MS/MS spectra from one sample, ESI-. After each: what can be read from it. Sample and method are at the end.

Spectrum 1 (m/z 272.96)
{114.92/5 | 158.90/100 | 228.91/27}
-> Reads as inorganic or metal-containing ion. Estimated probability 0.65.

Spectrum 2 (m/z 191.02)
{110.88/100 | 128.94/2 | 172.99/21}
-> Ion formula probably C6H7O7-.

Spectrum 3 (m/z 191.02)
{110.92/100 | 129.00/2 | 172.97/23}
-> Ion formula probably C6H7O7-.

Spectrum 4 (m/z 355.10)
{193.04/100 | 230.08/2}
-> Ion formula probably C16H19O9-. Estimated probability 0.59.

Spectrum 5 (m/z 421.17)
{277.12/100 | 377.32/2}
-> Ion formula probably C25H25O6-. Estimated probability 0.72.

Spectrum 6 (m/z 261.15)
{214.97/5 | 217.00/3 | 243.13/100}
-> Ion formula probably C16H21O3-.

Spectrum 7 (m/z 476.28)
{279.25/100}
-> Tentatively the lipid LPE 18:2 (C23H44NO7P, [M-H]-). Estimated probability 0.54.

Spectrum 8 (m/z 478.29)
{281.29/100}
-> Ion formula probably C23H45NO7P-.

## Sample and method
Instrument: LTQ-FT
